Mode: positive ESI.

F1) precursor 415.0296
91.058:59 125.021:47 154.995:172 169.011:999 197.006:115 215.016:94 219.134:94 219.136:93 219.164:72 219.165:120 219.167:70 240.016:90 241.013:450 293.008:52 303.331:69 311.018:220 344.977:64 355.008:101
No confident match or formula. Retention 194 s.

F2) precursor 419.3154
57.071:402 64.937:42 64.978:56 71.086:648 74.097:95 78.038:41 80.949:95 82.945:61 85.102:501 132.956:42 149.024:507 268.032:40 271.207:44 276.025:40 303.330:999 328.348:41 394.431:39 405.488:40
Ion C26H43O4+, likely [M+H]+ of C26H42O4; structure open. Class: Benzene and substituted derivatives. Confidence 0.97. Retention 1624 s.
Ranked candidates for C26H42O4 [M+H]+: 25% Diisononyl phthalate, CC(C)CCCCCCOC(=O)c1ccccc1C(=O)OCCCCCCC(C)C; 18% Maxacalcitol, C=C1C(=CC=C2CCCC3(C)C2CCC3C(C)OCCC(C)(C)O)CC(O)CC1O; 7% Bis(3,5,5-trimethylhexyl) phthalate, CC(CCOC(=O)c1ccccc1C(=O)OCCC(C)CC(C)(C)C)CC(C)(C)C; 5% CC(C)CCCCCCCOC(=O)c1ccccc1C(=O)OCCCCCC(C)C; 3% bis(3,3,5-trimethylhexyl) benzene-1,2-dicarboxylate, CC(C)CC(C)(C)CCOC(=O)c1ccccc1C(=O)OCCC(C)(C)CC(C)C; 42% other

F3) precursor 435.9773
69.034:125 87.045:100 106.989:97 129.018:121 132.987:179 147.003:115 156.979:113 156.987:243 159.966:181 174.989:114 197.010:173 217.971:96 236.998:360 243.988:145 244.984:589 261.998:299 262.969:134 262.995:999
Small ions: 87.045 C4H7O2+, 69.034 C4H5O+. Retention 116 s.

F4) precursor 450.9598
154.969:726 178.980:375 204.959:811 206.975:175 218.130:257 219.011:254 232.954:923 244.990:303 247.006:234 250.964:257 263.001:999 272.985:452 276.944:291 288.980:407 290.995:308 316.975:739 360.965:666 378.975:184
Likely inorganic or metal-containing ion. Confidence 0.65. Retention 124 s.

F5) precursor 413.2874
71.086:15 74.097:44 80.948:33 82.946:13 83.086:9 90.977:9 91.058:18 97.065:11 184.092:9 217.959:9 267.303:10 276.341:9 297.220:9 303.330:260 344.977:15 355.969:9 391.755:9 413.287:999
Small ions: 74.097 C4H12N+, 71.086 C5H11+. Retention 1750 s.

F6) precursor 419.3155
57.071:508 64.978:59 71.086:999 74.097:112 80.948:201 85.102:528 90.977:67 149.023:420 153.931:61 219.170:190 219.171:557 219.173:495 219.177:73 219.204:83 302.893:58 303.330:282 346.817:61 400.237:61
Tentative composition C26H43O4+. This spectrum alone may not be enough to confirm it. Confidence 0.59. Retention 1467 s.
Ranked candidates for C26H42O4 [M+H]+: 14% Diisononyl phthalate, CC(C)CCCCCCOC(=O)c1ccccc1C(=O)OCCCCCCC(C)C; 10% Maxacalcitol, C=C1C(=CC=C2CCCC3(C)C2CCC3C(C)OCCC(C)(C)O)CC(O)CC1O; 4% Bis(3,5,5-trimethylhexyl) phthalate, CC(CCOC(=O)c1ccccc1C(=O)OCCC(C)CC(C)(C)C)CC(C)(C)C; 3% CC(C)CCCCCCCOC(=O)c1ccccc1C(=O)OCCCCCC(C)C; 69% other

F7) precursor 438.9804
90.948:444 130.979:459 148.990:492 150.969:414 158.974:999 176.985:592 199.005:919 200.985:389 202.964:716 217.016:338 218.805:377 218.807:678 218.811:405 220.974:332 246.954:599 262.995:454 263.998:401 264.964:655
Likely inorganic or metal-containing ion. Confidence 0.80. Retention 146 s.

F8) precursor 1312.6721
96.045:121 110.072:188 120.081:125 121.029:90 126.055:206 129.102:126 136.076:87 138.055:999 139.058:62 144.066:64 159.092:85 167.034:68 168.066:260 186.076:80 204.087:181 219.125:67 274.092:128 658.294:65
Small ions: 159.092 C10H11N2+, 138.055 C7H8NO2+, 136.076 C8H10NO+, 129.102 C6H13N2O+, 126.055 C6H8NO2+, 120.081 C8H10N+, 110.072 C5H8N3+, 96.045 C5H6NO+. Retention 1692 s.

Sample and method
Instrument: Q Exactive HF
Study design: Top-down proteomics of venoms from twelve Turkish viper species. Each venom was analysed native and after reduction with TCEP to characterise venom proteoforms including disulfide-bonded ones.
Run type: blank
Title: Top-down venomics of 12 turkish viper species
Tags: Venom, Top-down proteomics, Top-down venomics
